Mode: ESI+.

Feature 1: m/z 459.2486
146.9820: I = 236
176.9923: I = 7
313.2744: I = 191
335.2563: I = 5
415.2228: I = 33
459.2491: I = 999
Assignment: [M+Na]+ of C21H41O7P; a weak lead is C=COP(=O)(O)OCC(O)COC(=O)CCCCCCCCCCCCCCC or something close to it. Class: Glycerophospholipids. RT 7.6 min.
Assigned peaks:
146.9820 = C2H5NaO4P+
313.2744 = C19H37O3+
459.2491 = C21H41NaO7P+ (precursor)
Ranked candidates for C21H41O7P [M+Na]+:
0.25 C=COP(=O)(O)OCC(O)COC(=O)CCCCCCCCCCCCCCC
0.10 CCCCCCCCCCCCCCCC(=O)OCC(O)COP1(=O)OCCO1 (in silico)
0.65 none of these

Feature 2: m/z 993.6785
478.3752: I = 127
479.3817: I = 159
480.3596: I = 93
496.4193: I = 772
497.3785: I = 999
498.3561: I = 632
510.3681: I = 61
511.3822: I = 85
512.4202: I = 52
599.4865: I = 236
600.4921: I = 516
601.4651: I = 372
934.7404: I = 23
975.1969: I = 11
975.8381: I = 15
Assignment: Best ion formula, uncertain: C48H101N2O14P2+. What was isolated is the M+2 isotope of that ion. RT 7.6 min.

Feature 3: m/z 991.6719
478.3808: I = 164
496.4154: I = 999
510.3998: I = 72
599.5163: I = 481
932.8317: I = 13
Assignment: Composition C48H101N2O14P2+; not identified further. This scan alone may not settle the call. RT 7.7 min.

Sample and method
Acquired on: LTQ Velos ETD
Run type: pooled QC
Method: LC-MS/MS lipidomics positive mode
Study: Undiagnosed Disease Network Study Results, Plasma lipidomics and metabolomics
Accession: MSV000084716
